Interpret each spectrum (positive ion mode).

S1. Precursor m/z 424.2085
20-100% | 136.076 [C8H10NO+], 249.160 [C14H21N2O2+ (C6H9NO5 lost)], 311.124 [C14H19N2O6+ (C6H11NO lost)]
5-20% | 120.081, 129.102, 130.086 [C6H12NO2+], 137.079, 147.113 [C6H15N2O2+], 148.061 [C5H10NO4+], 250.164, 263.139 [C14H19N2O3+ (C6H11NO4 lost)], 277.155 [C15H21N2O3+ (C5H9NO4 lost)], 389.171 [C20H25N2O6+ (H2O + NH3 lost)]
0-5% | 188.071, 222.040 [C10H8NO5+], 225.123 [C11H17N2O3+ (C9H13NO4 lost)], 249.124 [C13H17N2O3+ (C7H13NO4 lost)], 265.118 [C13H17N2O4+ (C7H13NO3 lost)]
What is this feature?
[M+H]+ of C20H29N3O7; a weak lead is Leu-Tyr-Glu, CC(C)CC(N)C(=O)NC(Cc1ccc(O)cc1)C(=O)NC(CCC(=O)O)C(=O)O or something close to it. Likely class: Polypeptides. Observed at 63 s.
Chance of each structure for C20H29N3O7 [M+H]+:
- Tyr-Leu-Glu, CC(C)CC(NC(=O)C(N)Cc1ccc(O)cc1)C(=O)NC(CCC(=O)O)C(=O)O, p=10%
- Leu-Tyr-Glu, CC(C)CC(N)C(=O)NC(Cc1ccc(O)cc1)C(=O)NC(CCC(=O)O)C(=O)O, p=4%
- not listed, p=86%

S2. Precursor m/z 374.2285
20-100% | 199.181 [C11H23N2O+ (C6H9NO5 lost)], 227.176 [C12H23N2O2+ (C5H9NO4 lost)]
5-20% | 130.050 [C5H8NO3+], 132.066 [C5H10NO3+], 147.077 [C5H11N2O3+], 148.061 [C5H10NO4+], 200.184, 215.139 [C10H19N2O3+ (C7H13NO3 lost)], 261.145 [C11H21N2O5+ (C6H11NO lost)]
0-5% | 116.071 [C5H10NO2+], 129.102, 132.102, 154.086, 159.077, 180.066, 185.165, 189.124, 302.171
What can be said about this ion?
[M+H]+ of C17H31N3O6; a weak lead is Leu-Ile-Glu, CCC(C)C(NC(=O)C(N)CC(C)C)C(=O)NC(CCC(=O)O)C(=O)O or something close to it. Observed at 73 s.
Chance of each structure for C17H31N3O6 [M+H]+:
- Leu-Leu-Glu, CC(C)CC(N)C(=O)NC(CC(C)C)C(=O)NC(CCC(=O)O)C(=O)O, p=15%
- Ile-Ile-Glu, CCC(C)C(N)C(=O)NC(C(=O)NC(CCC(=O)O)C(=O)O)C(C)CC, p=6%
- Ile-Leu-Glu, CCC(C)C(N)C(=O)NC(CC(C)C)C(=O)NC(CCC(=O)O)C(=O)O, p=4%
- Leu-Ile-Glu, CCC(C)C(NC(=O)C(N)CC(C)C)C(=O)NC(CCC(=O)O)C(=O)O, p=3%
- not listed, p=72%

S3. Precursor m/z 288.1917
20-100% | 143.118 [C7H15N2O+ (C6H11NO3 lost)], 171.113 [C8H15N2O2+ (C5H11NO2 lost)], 189.123 [C8H17N2O3+ (C5H9NO lost)]
5-20% | 118.086 [C5H12NO2+ (C8H14N2O2 lost)], 129.102, 144.066 [C6H10NO3+ (C7H16N2O lost)], 144.102 [C7H14NO2+ (C6H12N2O2 lost)], 175.108 [C7H15N2O3+ (C6H11NO lost)], 288.191 [C13H26N3O4+ (precursor)]
0-5% | 116.071, 130.050, 133.061 [C4H9N2O3+ (C9H17NO lost)], 144.121, 147.076, 172.116, 196.097, 225.123, 260.092
Which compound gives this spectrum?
Likely formula C13H25N3O4 ([M+H]+, ion C13H26N3O4+). A better scan would help confirm this. Observed at 67 s.

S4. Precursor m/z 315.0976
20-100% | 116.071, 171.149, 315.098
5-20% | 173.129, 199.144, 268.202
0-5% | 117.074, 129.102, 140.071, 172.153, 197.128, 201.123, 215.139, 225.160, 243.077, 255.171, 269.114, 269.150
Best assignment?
By mass alone: 140.071 C7H10NO2+, 116.071 C5H10NO2+. Observed at 61 s.

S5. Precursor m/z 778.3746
20-100% | 422.203, 454.230, 624.298 [C27H42N7O10+ (C7H10N2O2 lost)], 778.374 [C34H52N9O12+ (precursor)]
5-20% | 127.087 [C6H11N2O+], 155.082 [C7H11N2O2+], 187.108 [C8H15N2O3+], 250.119 [C12H16N3O3+], 268.129 [C12H18N3O4+], 325.151, 357.177, 455.234, 511.251, 592.273 [C26H38N7O9+ (C8H14N2O3 lost)], 721.349 [C32H49N8O11+ (C2H3NO lost)]
0-5% | 171.077 [C7H11N2O3+], 535.251, 760.362
What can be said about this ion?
Likely formula C34H51N9O12 ([M+H]+, ion C34H52N9O12+). Observed at 74 s.
Chance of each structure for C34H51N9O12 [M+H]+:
- CC(NC(=O)C1CCCN1C(=O)CNC(=O)C1CC(O)CN1C(=O)C1CCCN1C(=O)CNC(=O)C1CC(O)CN1C(=O)C1CCCN1C(=O)CN)C(=O)O (in silico), p=12%
- not listed, p=88%

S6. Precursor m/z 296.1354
20-100% | 164.093 [C7H10N5+ (C5H8O4 lost)], 296.135 [C12H18N5O4+ (precursor)]
5-20% | 120.081
0-5% | 121.084, 148.061, 165.090, 165.097, 250.108, 250.144
What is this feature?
[M+H]+ of C12H17N5O4; a weak lead is n6-ethyladenosine, CCNc1ncnc2c1ncn2C1OC(CO)C(O)C1O or something close to it. Likely class: Purine nucleosides. Observed at 59 s.
Chance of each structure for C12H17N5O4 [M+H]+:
- N6,N6-Dimethyladenosine, CN(C)c1ncnc2c1ncn2C1OC(CO)C(O)C1O, p=16%
- n6-ethyladenosine, CCNc1ncnc2c1ncn2C1OC(CO)C(O)C1O, p=3%
- not listed, p=81%

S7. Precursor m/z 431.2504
20-100% | 116.071 [C5H10NO2+], 129.102, 155.118 [C8H15N2O+], 171.149 [C9H19N2O+], 185.165 [C10H21N2O+], 187.072 [C7H11N2O4+], 188.071 [C11H10NO2+], 199.144 [C10H19N2O2+], 199.181 [C11H23N2O+], 201.087 [C8H13N2O4+], 205.097 [C11H13N2O2+], 212.139 [C10H18N3O2+], 221.129 [C12H17N2O2+], 229.119 [C10H17N2O4+], 233.114 [C9H17N2O5+ (C10H18N2O2 lost)], 239.139 [C12H19N2O3+ (C7H16N2O4 lost)], 274.176 [C12H24N3O4+ (C7H11NO3 lost)], 387.261 [C18H35N4O5+ (CO2 lost)]
Identity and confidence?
Likely formula C19H34N4O7 ([M+H]+, ion C19H35N4O7+). Observed at 63 s.

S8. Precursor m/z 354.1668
20-100% | 116.071 [C5H10NO2+], 120.081, 143.082 [C6H11N2O2+], 161.092 [C6H13N2O3+ (C10H11NO3 lost)], 166.086 [C9H12NO2+ (C7H12N2O4 lost)], 189.087 [C7H13N2O4+ (C9H11NO2 lost)], 222.040 [C10H8NO5+ (C6H16N2O lost)], 267.134 [C13H19N2O4+ (C3H5NO2 lost)], 354.165 [C16H24N3O6+ (precursor)]
5-20% | 130.050 [C5H8NO3+], 136.076 [C8H10NO+], 143.118 [C7H15N2O+], 148.061 [C5H10NO4+], 171.077 [C7H11N2O3+ (C9H13NO3 lost)], 223.044, 255.095, 277.119 [C14H17N2O4+ (C2H7NO2 lost)], 336.156 [C16H22N3O5+ (H2O lost)]
Which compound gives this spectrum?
[M+H]+ of C16H23N3O6; a weak lead is Ser-Thr-Phe, CC(O)C(NC(=O)C(N)CO)C(=O)NC(Cc1ccccc1)C(=O)O or something close to it. Likely class: Polypeptides. Observed at 74 s.
Chance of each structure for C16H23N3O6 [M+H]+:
- Ser-Thr-Phe, CC(O)C(NC(=O)C(N)CO)C(=O)NC(Cc1ccccc1)C(=O)O, p=37%
- not listed, p=63%

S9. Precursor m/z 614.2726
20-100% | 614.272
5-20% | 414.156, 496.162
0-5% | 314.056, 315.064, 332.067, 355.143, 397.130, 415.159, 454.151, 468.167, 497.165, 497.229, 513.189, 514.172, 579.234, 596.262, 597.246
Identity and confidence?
Precursor loses NH3 to 597.246, H2O to 596.262. Ranked ion formulas (unconfirmed): C31H40N3O10+, score 0.22. Observed at 65 s.

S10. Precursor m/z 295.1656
20-100% | 120.081, 164.093, 182.081 [C9H12NO3+ (C6H11NO lost)]
5-20% | 121.084, 129.102, 136.076 [C8H10NO+ (C7H13NO3 lost)], 137.046, 139.039 [C7H7O3+ (C8H16N2O lost)], 148.060 [C5H10NO4+ (C10H13N lost)], 165.055 [C9H9O3+ (C6H14N2O lost)], 166.087 [C9H12NO2+ (C6H11NO2 lost)], 177.102 [C10H13N2O+ (C5H10O3 lost)], 185.045, 192.102 [C11H14NO2+ (C4H9NO2 lost)], 231.113 [C13H15N2O2+ (C2H8O2 lost)], 250.108 [C13H16NO4+ (C2H7N lost)], 259.082, 295.165 [C15H23N2O4+ (precursor)]
What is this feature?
Likely formula C15H22N2O4 ([M+H]+, ion C15H23N2O4+). Observed at 63 s.

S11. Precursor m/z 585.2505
20-100% | 128.107 [C7H14NO+], 148.061 [C5H10NO4+], 261.145 [C11H21N2O5+], 303.155 [C13H23N2O6+], 339.155
5-20% | 129.102, 226.071 [C10H12NO5+], 257.150 [C12H21N2O4+], 285.145 [C13H21N2O5+], 304.159, 327.155 [C15H23N2O6+], 340.159, 369.166, 387.176 [C17H27N2O8+ (C6H14O7 lost)]
0-5% | 194.117 [C11H16NO2+], 212.128 [C11H18NO3+], 262.148, 351.155
Annotation?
Likely formula C23H40N2O15 ([M+H]+, ion C23H41N2O15+). A better scan would help confirm this. Observed at 67 s.

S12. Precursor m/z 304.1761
20-100% | 245.129 [C14H17N2O2+ (CH5N3 lost)], 304.177 [C15H22N5O2+ (precursor)]
5-20% | 146.081, 159.113 [C7H15N2O2+ (C8H7N3 lost)], 187.108, 205.118, 244.145 [C14H18N3O+ (CH4N2O lost)], 287.150 [C15H19N4O2+ (NH3 lost)]
0-5% | 100.076 [C5H10NO+], 116.071, 118.086, 158.118 [C8H16NO2+ (C7H6N4 lost)], 187.144 [C9H19N2O2+ (C6H3N3 lost)], 200.184, 216.150, 217.134 [C13H17N2O+ (C2H5N3O lost)], 246.132, 259.166
Annotation?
[M+H]+ of C15H21N5O2; a weak lead is N=C(N)NCCCC1NC(=O)C(Cc2ccccc2)NC1=O or something close to it. Likely class: Carboxylic acids and derivatives. Observed at 74 s.
Chance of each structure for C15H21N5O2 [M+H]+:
- N=C(N)NCCCC1NC(=O)C(Cc2ccccc2)NC1=O, p=63%
- not listed, p=37%

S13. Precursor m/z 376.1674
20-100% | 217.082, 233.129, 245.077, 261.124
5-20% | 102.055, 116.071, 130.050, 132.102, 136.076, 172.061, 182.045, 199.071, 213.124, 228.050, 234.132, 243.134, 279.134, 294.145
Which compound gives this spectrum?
By mass alone: 172.061 C7H10NO4+, 136.076 C8H10NO+, 132.102 C6H14NO2+, 130.050 C5H8NO3+, 116.071 C5H10NO2+, 102.055 C4H8NO2+. Observed at 75 s.

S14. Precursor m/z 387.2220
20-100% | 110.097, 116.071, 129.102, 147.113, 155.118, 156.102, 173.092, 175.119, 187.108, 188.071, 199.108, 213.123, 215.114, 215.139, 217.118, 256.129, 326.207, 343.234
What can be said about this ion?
By mass alone: 173.092 C7H13N2O3+, 156.102 C8H14NO2+, 155.118 C8H15N2O+, 147.113 C6H15N2O2+, 116.071 C5H10NO2+, 110.097 C7H12N+. Observed at 64 s.

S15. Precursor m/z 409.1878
20-100% | 188.071 [C11H10NO2+], 205.097 [C11H13N2O2+], 235.108 [C12H15N2O3+ (C10H10N2O lost)]
5-20% | 120.081, 136.076 [C8H10NO+], 146.060 [C9H8NO+], 156.077 [C6H10N3O2+], 189.074
0-5% | 110.072, 129.102, 148.061 [C5H10NO4+], 177.103, 182.081, 206.101, 217.098, 249.160, 263.103, 269.161
Annotation?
Likely formula C22H24N4O4 ([M+H]+, ion C22H25N4O4+). Likely class: Carboxylic acids and derivatives. Observed at 62 s.
Chance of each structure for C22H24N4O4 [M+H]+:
- NCC(=O)NC(Cc1ccccc1)C(=O)NC(Cc1c[nH]c2ccccc12)C(=O)O, p=33%
- NC(Cc1ccccc1)C(=O)NCC(=O)NC(Cc1c[nH]c2ccccc12)C(=O)O, p=9%
- not listed, p=58%

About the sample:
Organism: Streptomyces sp. YR375
MS platform: Q Exactive
Run details: method: C18 reverse phase, positive mode, Q Exactive; strain: Streptomyces sp. YR375; extract: methanol-water (1:1); material: culture supernatant; medium: R2A
Dataset: Populus trees 153 microbial isolates
